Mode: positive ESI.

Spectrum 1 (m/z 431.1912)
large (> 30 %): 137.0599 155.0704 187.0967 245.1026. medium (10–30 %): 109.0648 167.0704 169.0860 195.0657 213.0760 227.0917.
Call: Tentative composition C20H31O10+. Retention 826 s.
Annotated peaks: 245.1026 C11H17O6+; 227.0917 C11H15O5+; 213.0760 C10H13O5+; 195.0657 C10H11O4+; 187.0967 C9H15O4+; 169.0860 C9H13O3+; 167.0704 C9H11O3+; 155.0704 C8H11O3+; 137.0599 C8H9O2+; 109.0648 C7H9O+

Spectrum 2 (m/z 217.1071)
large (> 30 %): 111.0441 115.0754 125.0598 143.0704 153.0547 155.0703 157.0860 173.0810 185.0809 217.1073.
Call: Tentative composition C10H17O5+. Retention 827 s.
Annotated peaks: 217.1073 C10H17O5+ (precursor); 185.0809 C9H13O4+; 173.0810 C8H13O4+; 157.0860 C8H13O3+; 155.0703 C8H11O3+; 153.0547 C8H9O3+; 143.0704 C7H11O3+; 125.0598 C7H9O2+; 115.0754 C6H11O2+; 111.0441 C6H7O2+

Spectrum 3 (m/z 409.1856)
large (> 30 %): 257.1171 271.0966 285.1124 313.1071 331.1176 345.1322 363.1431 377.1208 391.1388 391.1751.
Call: Likely formula C21H28O8 ([M+H]+, ion C21H29O8+). Retention 826 s.
Annotated peaks: 391.1751 C21H27O7+; 363.1431 C19H23O7+; 331.1176 C18H19O6+; 313.1071 C18H17O5+; 257.1171 C16H17O3+

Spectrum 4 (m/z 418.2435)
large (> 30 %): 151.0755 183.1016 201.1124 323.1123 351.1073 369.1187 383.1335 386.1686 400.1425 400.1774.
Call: Fragments with one fitting formula: 151.0755 C9H11O2+. No formula scored well. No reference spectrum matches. Retention 823 s.

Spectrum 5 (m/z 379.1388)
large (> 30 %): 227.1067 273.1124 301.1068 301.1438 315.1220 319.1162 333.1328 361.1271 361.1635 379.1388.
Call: Likely formula C19H22O8 ([M+H]+, ion C19H23O8+). Retention 824 s.
Annotated peaks: 379.1388 C19H23O8+ (precursor); 333.1328 C18H21O6+; 315.1220 C18H19O5+; 301.1438 C18H21O4+; 301.1068 C17H17O5+; 273.1124 C16H17O4+; 227.1067 C15H15O2+

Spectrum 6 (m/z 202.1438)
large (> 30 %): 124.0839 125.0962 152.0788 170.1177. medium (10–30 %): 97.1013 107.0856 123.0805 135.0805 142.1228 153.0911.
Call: Likely formula C10H19NO3 ([M+H]+, ion C10H20NO3+). Retention 827 s.
Annotated peaks: 170.1177 C9H16NO2+; 153.0911 C9H13O2+; 142.1228 C8H16NO+; 135.0805 C9H11O+; 125.0962 C8H13O+; 123.0805 C8H11O+; 107.0856 C8H11+; 97.1013 C7H13+
Structure candidates for C10H19NO3 [M+H]+, most likely first: methyl 9-amino-9-oxononanoate, COC(=O)CCCCCCCC(N)=O (0.27); something else (0.73)

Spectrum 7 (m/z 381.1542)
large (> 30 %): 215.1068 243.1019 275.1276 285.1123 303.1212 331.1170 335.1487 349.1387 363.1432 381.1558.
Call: Likely formula C19H24O8 ([M+H]+, ion C19H25O8+). Retention 823 s.
Annotated peaks: 381.1558 C19H25O8+ (precursor); 363.1432 C19H23O7+; 335.1487 C18H23O6+; 331.1170 C18H19O6+; 285.1123 C17H17O4+; 275.1276 C16H19O4+; 243.1019 C15H15O3+; 215.1068 C14H15O2+

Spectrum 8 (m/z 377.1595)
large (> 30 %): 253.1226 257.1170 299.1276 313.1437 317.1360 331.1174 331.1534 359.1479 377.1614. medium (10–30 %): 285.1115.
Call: Likely formula C20H24O7 ([M+H]+, ion C20H25O7+). Retention 822 s.
Annotated peaks: 377.1614 C20H25O7+ (precursor); 331.1534 C19H23O5+; 331.1174 C18H19O6+; 313.1437 C19H21O4+; 299.1276 C18H19O4+; 285.1115 C17H17O4+; 257.1170 C16H17O3+; 253.1226 C17H17O2+

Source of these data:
Source given for the study: environmental samples
Material: algae extract 45% in marine DOM
Method: laboratory 24
Extract: PPL solid-phase extraction
Dataset: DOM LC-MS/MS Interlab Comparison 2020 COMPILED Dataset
Tags: Dissolved Organic Matter, interlab comparison
MassIVE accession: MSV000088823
